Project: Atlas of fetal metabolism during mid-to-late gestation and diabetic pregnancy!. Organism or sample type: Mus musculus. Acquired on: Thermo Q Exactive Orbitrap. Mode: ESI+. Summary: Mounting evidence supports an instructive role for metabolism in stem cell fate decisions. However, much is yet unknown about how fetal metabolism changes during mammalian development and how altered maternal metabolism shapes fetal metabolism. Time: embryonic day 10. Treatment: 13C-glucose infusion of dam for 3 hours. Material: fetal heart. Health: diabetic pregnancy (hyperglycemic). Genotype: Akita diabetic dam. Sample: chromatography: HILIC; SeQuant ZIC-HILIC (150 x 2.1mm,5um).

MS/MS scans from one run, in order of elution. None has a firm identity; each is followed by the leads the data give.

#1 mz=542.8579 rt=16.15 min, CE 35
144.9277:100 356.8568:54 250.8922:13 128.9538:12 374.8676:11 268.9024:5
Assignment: Reads as inorganic or metal-containing ion. Confidence 0.80.

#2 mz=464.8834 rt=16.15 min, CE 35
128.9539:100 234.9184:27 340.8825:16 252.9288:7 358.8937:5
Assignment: Reads as inorganic or metal-containing ion. Confidence 0.80.

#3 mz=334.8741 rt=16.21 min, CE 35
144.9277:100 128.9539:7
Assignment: Reads as inorganic or metal-containing ion. Confidence 0.80.

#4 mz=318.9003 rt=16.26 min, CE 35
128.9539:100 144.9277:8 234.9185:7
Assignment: Reads as inorganic or metal-containing ion. Confidence 0.80.

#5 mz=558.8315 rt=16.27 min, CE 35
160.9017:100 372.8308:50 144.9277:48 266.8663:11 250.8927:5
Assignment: Reads as inorganic or metal-containing ion. Confidence 0.80.

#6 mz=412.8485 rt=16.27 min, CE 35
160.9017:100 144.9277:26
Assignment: Reads as inorganic or metal-containing ion. Confidence 0.80.

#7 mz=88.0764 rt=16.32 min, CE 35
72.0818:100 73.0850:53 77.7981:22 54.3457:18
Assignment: Ion formula C4H10NO+; adduct and structure open.

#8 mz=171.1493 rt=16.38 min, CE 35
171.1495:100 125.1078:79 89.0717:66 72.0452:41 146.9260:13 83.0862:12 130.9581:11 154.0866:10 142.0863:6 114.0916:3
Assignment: C9H19N2O+; most likely C9H18N2O as [M+H]+. No structure assigned. Confidence 0.84. The spectrum may be mixed.
Peak assignments: 72.0452 = C3H6NO+; 83.0862 = C6H11+; 89.0717 = C3H9N2O+; 114.0916 = C6H12NO+; 125.1078 = C7H13N2+; 171.1495 = C9H19N2O+ precursor
Candidates for C9H18N2O [M+H]+, with the chance of each: 3-Cyclohexyl-1,1-dimethylurea, CN(C)C(=O)NC1CCCCC1 12%; something else 88%

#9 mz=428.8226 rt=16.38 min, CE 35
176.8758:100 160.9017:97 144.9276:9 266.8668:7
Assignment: Reads as inorganic or metal-containing ion. Confidence 0.80.

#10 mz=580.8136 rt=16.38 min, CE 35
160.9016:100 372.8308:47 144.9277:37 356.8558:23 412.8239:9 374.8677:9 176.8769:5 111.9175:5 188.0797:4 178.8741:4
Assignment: Reads as inorganic or metal-containing ion. Confidence 0.80.

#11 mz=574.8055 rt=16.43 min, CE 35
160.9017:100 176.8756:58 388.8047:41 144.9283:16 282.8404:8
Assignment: Reads as inorganic or metal-containing ion. Confidence 0.80.

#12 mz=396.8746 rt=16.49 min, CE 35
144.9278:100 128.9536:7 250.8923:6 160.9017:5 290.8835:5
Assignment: Reads as inorganic or metal-containing ion. Confidence 0.80.

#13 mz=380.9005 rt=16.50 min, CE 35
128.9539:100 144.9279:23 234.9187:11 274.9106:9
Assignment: Reads as inorganic or metal-containing ion. Confidence 0.80.

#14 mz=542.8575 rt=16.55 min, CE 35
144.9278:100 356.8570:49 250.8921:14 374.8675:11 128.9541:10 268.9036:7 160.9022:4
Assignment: Reads as inorganic or metal-containing ion. Confidence 0.80.

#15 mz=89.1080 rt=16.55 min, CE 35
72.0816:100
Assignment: [M+H]+ of C4H12N2, probably Putrescine, NCCCCN. Class: Organonitrogen compounds. A better scan would help confirm this. Confidence 0.85.
Peak assignments: 72.0816 = C4H10N+
Candidates for C4H12N2 [M+H]+, with the chance of each: Putrescine, NCCCCN 85%; something else 15%
